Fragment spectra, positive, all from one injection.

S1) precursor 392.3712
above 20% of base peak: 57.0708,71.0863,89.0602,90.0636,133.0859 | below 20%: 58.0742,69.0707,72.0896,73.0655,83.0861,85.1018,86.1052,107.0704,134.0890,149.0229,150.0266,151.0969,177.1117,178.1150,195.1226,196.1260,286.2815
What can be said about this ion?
[M+NH4]+ of C22H46O4; a weak lead is 2-[2-(2-hexadecoxyethoxy)ethoxy]ethanol, CCCCCCCCCCCCCCCCOCCOCCOCCO or something close to it. (p = 0.58). Observed at 43.6 min.
Candidates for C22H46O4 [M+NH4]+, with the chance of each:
2-[2-(2-hexadecoxyethoxy)ethoxy]ethanol, CCCCCCCCCCCCCCCCOCCOCCOCCO, p=0.58
something else, p=0.42
Assigned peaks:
57.0708 C4H9+
71.0863 C5H11+
85.1018 C6H13+
107.0704 C4H11O3+
151.0969 C6H15O4+

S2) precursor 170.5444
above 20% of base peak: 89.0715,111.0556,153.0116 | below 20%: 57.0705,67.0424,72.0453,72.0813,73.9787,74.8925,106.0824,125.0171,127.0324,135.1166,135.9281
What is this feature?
Unassigned. Observed at 3.8 min.

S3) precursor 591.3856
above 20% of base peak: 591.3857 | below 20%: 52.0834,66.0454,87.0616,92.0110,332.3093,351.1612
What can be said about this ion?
Ion formula probably C29H60KO9+. This ion alone may not settle the call. Observed at 40.5 min.

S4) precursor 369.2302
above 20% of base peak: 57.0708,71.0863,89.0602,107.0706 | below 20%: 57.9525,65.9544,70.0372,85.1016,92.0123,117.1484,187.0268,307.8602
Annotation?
[M+H]+ of C17H36O6S; a weak lead is 2-(2-tridecoxyethoxy)ethyl hydrogen sulfate, CCCCCCCCCCCCCOCCOCCOS(=O)(=O)O or something close to it. Likely class: Organic sulfuric acids and derivatives. (p = 0.64). Observed at 33.0 min.
Candidates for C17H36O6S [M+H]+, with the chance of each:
2-(2-tridecoxyethoxy)ethyl hydrogen sulfate, CCCCCCCCCCCCCOCCOCCOS(=O)(=O)O, p=0.64
something else, p=0.36
Assigned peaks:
57.0708 C4H9+
71.0863 C5H11+
85.1016 C6H13+
89.0602 C4H9O2+
107.0706 C4H11O3+
187.0268 C4H11O6S+

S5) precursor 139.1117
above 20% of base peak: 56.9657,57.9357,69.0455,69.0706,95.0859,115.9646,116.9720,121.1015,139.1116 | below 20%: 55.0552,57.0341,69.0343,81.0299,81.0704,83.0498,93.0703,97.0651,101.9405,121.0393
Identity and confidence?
The ion is C9H15O+. Observed at 13.1 min.

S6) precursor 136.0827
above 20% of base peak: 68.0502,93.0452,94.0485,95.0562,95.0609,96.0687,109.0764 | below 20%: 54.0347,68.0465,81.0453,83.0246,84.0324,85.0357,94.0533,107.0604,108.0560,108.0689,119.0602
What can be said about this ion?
Unassigned. Observed at 54.8 min.

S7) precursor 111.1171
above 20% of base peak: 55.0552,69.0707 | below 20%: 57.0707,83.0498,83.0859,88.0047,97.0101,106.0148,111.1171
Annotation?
Neutral losses: C3H6 to 69.0707, C4H8 to 55.0552. Observed at 9.0 min.

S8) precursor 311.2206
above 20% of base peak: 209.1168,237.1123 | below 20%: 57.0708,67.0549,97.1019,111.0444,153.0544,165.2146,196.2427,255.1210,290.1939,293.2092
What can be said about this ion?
Low-mass fragments fit 111.0444 C6H7O2+, 97.1019 C7H13+, 67.0549 C5H7+. Observed at 25.3 min.

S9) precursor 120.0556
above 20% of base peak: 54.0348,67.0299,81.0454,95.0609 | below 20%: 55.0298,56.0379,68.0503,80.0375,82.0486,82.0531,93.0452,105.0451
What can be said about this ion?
C6H6N3+; most likely C6H5N3 as [M+H]+. No structure assigned. (p = 0.75). Observed at 54.9 min.
Candidates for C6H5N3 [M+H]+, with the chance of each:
imidazo[1,2-a]pyrazine, c1cn2ccnc2cn1, p=0.05
2-(isocyanomethyl)pyrazine, [C-]#[N+]Cc1cnccn1, p=0.05
something else, p=0.90
Assigned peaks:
54.0348 C3H4N+ loss of C3H2N2
67.0299 C3H3N2+ loss of C3H3N
81.0454 C4H5N2+ loss of C2HN
93.0452 C5H5N2+ loss of HCN

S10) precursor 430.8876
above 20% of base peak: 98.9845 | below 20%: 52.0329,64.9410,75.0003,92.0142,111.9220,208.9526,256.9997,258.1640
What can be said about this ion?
Reads as inorganic or metal-containing ion. (p = 0.80). Observed at 30.5 min.

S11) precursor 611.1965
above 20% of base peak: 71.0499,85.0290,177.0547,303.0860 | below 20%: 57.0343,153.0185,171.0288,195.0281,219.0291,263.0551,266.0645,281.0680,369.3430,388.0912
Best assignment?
The ion is C28H35O15+. Observed at 12.5 min.

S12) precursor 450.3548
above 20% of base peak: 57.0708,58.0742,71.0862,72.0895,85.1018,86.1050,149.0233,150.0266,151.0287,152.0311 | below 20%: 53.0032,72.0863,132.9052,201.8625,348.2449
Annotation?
Low-mass fragments fit 149.0233 C8H5O3+, 85.1018 C6H13+. Commonly read as 149.0233 (phthalate), though other structures fit. Observed at 54.3 min.

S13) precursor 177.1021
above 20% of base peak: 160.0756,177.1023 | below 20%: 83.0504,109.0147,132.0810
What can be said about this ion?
C10H13N2O+; most likely C10H12N2O as [M+H]+. No structure assigned. (p = 0.84). Observed at 4.6 min.
Candidates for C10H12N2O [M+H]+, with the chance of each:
CC1(C)NC(=O)c2ccccc2N1, p=0.07
4-Hydroxytryptamine, NCCc1c[nH]c2cccc(O)c12, p=0.06
something else, p=0.87
Assigned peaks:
132.0810 C9H10N+ loss of CH3NO
160.0756 C10H10NO+ loss of NH3
177.1023 C10H13N2O+ precursor

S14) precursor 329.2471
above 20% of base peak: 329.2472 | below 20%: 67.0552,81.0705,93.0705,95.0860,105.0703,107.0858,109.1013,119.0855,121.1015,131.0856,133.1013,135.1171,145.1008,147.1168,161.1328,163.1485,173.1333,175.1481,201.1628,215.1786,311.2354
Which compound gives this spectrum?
The ion is C22H33O2+. (p = 1.00). Observed at 40.8 min.
Assigned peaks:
67.0552 C5H7+
81.0705 C6H9+
93.0705 C7H9+
95.0860 C7H11+
105.0703 C8H9+
107.0858 C8H11+
109.1013 C8H13+
119.0855 C9H11+
121.1015 C9H13+
131.0856 C10H11+
133.1013 C10H13+
135.1171 C10H15+
145.1008 C11H13+
147.1168 C11H15+
161.1328 C12H17+
163.1485 C12H19+
173.1333 C13H17+
175.1481 C13H19+
329.2472 C22H33O2+ precursor

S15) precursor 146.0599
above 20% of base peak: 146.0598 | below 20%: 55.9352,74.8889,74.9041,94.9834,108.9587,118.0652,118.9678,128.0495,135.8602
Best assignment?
The ion is C9H8NO+. Observed at 8.2 min.

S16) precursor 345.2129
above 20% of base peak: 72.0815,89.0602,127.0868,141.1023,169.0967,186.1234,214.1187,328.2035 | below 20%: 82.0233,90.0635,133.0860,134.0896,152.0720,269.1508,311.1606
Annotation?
Ion formula probably C15H29N4O5+. (p = 0.76). Observed at 7.6 min.
Candidates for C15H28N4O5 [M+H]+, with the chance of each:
Asn-Val-Ile, CCC(C)C(NC(=O)C(NC(=O)C(N)CC(N)=O)C(C)C)C(=O)O, p=0.13
Val-Asn-Ile, CCC(C)C(NC(=O)C(CC(N)=O)NC(=O)C(N)C(C)C)C(=O)O, p=0.07
Val-Asn-Leu, CC(C)CC(NC(=O)C(CC(N)=O)NC(=O)C(N)C(C)C)C(=O)O, p=0.04
something else, p=0.76
Assigned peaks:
72.0815 C4H10N+
89.0602 C4H9O2+
127.0868 C6H11N2O+
133.0860 C6H13O3+
141.1023 C7H13N2O+
152.0720 C8H10NO2+
169.0967 C8H13N2O2+
186.1234 C8H16N3O2+
214.1187 C9H16N3O3+
269.1508 C13H21N2O4+ loss of C2H8N2O

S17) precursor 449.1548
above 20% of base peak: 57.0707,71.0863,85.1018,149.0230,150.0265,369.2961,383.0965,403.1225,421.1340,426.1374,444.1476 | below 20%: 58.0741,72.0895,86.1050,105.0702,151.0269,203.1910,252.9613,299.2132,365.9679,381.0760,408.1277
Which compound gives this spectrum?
Low-mass fragments fit 105.0702 C8H9+, 85.1018 C6H13+. Observed at 36.0 min.

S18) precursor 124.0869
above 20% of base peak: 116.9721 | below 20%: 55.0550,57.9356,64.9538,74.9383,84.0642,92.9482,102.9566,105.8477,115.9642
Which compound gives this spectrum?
Reads as inorganic or metal-containing ion. (p = 0.80). Observed at 52.2 min.

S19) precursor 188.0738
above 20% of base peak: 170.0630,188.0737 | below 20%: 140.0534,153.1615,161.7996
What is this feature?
C8H14NO2S+; most likely C8H13NO2S as [M+H]+. No structure assigned. A better scan would help confirm this. (p = 0.86). Observed at 5.3 min.
Assigned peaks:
140.0534 C7H10NS+ loss of CH4O2
170.0630 C8H12NOS+ loss of H2O
188.0737 C8H14NO2S+ precursor

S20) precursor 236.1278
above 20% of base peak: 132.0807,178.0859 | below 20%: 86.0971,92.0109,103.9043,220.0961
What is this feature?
C13H18NO3+; most likely C13H17NO3 as [M+H]+. No structure assigned. (p = 0.74). Observed at 6.1 min.
Candidates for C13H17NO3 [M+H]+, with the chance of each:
2-(3-oxobutylamino)-3-phenylpropanoic acid, CC(=O)CCNC(Cc1ccccc1)C(=O)O, p=0.22
something else, p=0.78
Assigned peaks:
86.0971 C5H12N+
132.0807 C9H10N+
178.0859 C10H12NO2+ loss of C3H6O

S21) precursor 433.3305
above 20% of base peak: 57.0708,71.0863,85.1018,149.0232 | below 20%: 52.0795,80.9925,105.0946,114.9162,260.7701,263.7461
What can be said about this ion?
C27H45O4+; most likely C27H44O4 as [M+H]+. No structure assigned. (p = 0.92). Observed at 29.3 min.
Candidates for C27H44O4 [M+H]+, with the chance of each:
CC(C)CCCCCCCOC(=O)c1ccccc1C(=O)OCCCCCCC(C)C, p=0.14
2-O-decyl 1-O-nonyl benzene-1,2-dicarboxylate, CCCCCCCCCCOC(=O)c1ccccc1C(=O)OCCCCCCCCC, p=0.09
something else, p=0.77
Assigned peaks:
57.0708 C4H9+
71.0863 C5H11+
85.1018 C6H13+
149.0232 C8H5O3+

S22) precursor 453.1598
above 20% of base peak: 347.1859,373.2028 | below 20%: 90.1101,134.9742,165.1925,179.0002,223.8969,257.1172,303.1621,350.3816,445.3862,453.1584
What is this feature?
Tentative formulas, best first: C17H36NaO6P2S+ (49% of fragment height). Observed at 31.3 min.

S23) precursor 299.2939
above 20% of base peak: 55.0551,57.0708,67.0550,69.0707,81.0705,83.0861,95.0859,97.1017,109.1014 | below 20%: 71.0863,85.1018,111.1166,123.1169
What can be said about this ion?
C19H39O2+; most likely C19H38O2 as [M+H]+. No structure assigned. (p = 0.86). Observed at 41.3 min.
Candidates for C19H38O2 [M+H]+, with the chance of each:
nonadec-10-ene-1,2-diol, CCCCCCCCC=CCCCCCCCC(O)CO, p=0.07
10-hydroxynonadecan-2-one, CCCCCCCCCC(O)CCCCCCCC(C)=O, p=0.05
something else, p=0.88
Assigned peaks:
55.0551 C4H7+
57.0708 C4H9+
67.0550 C5H7+
69.0707 C5H9+
71.0863 C5H11+
81.0705 C6H9+
83.0861 C6H11+
85.1018 C6H13+
95.0859 C7H11+
97.1017 C7H13+
109.1014 C8H13+
111.1166 C8H15+
123.1169 C9H15+

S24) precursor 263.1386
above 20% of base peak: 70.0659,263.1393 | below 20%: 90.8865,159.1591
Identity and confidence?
C14H19N2O3+; most likely C14H18N2O3 as [M+H]+. No structure assigned. (p = 0.84). Observed at 6.6 min.
Candidates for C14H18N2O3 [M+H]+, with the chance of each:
Prolylyphenylalanine, O=C(O)C(Cc1ccccc1)NC(=O)C1CCCN1, p=0.30
something else, p=0.70
Assigned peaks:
70.0659 C4H8N+
263.1393 C14H19N2O3+ precursor

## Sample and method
MS platform: Q Exactive
Material: sewage sludge
Method: iterative inclusion list acquisition
Title: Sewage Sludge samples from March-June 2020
